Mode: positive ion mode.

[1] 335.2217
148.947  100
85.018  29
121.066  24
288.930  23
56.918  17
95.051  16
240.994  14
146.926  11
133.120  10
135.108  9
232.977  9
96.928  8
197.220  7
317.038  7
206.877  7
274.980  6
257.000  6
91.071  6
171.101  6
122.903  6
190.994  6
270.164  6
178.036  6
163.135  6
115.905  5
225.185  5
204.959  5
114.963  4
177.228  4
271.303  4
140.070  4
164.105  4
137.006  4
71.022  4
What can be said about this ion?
Ion formula probably C20H31O4+. Elutes at 3453 s.

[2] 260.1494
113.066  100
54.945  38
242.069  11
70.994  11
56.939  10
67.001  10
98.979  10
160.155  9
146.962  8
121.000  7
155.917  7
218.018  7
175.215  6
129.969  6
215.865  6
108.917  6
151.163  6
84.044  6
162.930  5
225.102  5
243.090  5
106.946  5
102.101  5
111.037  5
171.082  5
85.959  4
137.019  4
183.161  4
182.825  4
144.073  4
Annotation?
Ion formula probably C12H22NO5+. Some main peaks are unassigned, so the spectrum may be mixed. Elutes at 3452 s.

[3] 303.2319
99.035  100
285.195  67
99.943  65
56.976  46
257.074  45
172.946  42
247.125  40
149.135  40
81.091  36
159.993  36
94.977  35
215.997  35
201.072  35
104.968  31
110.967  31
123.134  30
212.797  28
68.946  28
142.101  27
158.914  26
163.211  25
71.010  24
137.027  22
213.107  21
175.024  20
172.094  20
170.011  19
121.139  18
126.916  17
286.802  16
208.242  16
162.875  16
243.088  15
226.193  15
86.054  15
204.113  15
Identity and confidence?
Ion formula probably C20H31O2+. Some main peaks are unassigned, so the spectrum may be mixed. Elutes at 3453 s.

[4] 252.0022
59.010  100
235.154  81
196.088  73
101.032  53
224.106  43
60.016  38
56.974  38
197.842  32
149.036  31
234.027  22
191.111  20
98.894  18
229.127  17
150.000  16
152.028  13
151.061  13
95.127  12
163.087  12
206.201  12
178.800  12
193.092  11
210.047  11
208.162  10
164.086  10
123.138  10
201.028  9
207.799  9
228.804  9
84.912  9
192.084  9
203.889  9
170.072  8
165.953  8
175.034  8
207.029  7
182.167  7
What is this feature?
Unknown. Elutes at 3452 s.

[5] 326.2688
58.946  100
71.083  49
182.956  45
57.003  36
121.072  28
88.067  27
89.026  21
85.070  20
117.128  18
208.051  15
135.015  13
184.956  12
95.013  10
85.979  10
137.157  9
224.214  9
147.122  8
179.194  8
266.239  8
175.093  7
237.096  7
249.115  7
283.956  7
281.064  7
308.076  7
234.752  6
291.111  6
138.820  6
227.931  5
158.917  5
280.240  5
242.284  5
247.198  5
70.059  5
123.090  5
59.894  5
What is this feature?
Ion formula probably C19H36NO3+. Some main peaks are unassigned, so the spectrum may be mixed. Elutes at 3453 s.

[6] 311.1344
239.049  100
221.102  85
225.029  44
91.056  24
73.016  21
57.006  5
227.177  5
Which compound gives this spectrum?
Likely siloxane background ion. This scan alone may not settle the call. Elutes at 3453 s.

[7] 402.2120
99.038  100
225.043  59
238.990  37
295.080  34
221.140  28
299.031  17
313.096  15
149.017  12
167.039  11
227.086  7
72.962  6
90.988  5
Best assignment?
Likely siloxane background ion. This scan alone may not settle the call. Elutes at 3453 s.

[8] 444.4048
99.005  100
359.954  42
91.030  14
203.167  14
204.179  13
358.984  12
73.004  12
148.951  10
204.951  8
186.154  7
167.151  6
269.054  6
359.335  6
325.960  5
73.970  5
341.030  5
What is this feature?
Ion formula probably C26H54NO4+. Some main peaks are unassigned, so the spectrum may be mixed. Elutes at 3453 s.

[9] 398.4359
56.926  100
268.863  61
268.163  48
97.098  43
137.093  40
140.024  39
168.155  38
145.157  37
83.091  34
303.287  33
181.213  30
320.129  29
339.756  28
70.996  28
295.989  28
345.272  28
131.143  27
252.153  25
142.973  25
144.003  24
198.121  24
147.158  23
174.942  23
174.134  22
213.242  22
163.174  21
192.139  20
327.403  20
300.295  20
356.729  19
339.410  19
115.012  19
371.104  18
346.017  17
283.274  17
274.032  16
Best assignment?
Not annotated. Elutes at 3453 s.

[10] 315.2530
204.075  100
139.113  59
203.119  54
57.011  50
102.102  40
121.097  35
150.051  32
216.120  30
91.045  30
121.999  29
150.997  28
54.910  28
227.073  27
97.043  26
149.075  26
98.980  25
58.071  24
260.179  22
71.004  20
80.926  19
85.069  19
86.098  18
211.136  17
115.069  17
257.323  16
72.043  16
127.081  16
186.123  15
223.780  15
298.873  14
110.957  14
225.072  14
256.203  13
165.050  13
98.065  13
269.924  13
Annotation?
Not annotated. Elutes at 3452 s.

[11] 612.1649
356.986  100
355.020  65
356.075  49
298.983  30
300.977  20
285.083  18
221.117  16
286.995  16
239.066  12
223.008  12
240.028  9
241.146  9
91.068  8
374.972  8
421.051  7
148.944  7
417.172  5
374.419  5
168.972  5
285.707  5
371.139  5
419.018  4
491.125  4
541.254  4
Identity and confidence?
Formula candidates: C29H30N3O10S+, score 0.10. Elutes at 3452 s.

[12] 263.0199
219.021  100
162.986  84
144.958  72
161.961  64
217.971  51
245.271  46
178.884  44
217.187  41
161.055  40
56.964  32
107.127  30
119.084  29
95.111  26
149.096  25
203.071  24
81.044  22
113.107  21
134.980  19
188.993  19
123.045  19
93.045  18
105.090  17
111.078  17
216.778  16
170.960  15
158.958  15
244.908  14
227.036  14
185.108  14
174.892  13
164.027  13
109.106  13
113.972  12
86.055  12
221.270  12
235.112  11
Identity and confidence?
No confident match or formula. Elutes at 3452 s.

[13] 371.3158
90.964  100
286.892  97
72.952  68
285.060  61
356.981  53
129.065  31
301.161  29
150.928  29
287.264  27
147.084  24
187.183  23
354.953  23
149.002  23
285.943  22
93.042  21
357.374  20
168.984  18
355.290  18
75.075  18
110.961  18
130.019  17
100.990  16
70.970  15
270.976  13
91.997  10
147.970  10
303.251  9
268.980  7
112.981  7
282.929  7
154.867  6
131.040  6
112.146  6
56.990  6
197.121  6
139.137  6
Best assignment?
Ion formula probably C22H43O4+. This ion alone may not settle the call. Some main peaks are unassigned, so the spectrum may be mixed. Elutes at 3452 s.

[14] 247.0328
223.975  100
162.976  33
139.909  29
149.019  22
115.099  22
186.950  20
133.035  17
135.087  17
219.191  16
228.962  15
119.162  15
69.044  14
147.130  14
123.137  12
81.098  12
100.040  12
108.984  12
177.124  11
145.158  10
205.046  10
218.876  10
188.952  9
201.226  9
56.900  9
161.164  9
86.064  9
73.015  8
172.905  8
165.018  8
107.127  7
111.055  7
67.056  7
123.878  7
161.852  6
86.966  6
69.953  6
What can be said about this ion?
Unassigned. Elutes at 3452 s.

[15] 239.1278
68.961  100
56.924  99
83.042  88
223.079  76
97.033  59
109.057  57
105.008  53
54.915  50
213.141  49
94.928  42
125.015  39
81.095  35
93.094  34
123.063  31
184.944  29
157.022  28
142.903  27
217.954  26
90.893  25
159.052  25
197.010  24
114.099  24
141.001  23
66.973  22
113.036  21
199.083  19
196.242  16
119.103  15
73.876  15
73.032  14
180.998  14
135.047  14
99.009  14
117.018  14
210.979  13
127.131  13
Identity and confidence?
The ion is C13H19O4+. This scan alone may not settle the call. Some main peaks are unassigned, so the spectrum may be mixed. Elutes at 3453 s.

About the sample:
Organism: Homo sapiens
Instrument: Orbitrap Eclipse
Method: MS/MS in quadrupole linear ion trap
Material: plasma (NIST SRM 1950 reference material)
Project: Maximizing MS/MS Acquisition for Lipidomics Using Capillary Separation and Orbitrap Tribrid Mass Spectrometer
Keywords: lipidomics, nanoLC, tribrid instrument
Accession: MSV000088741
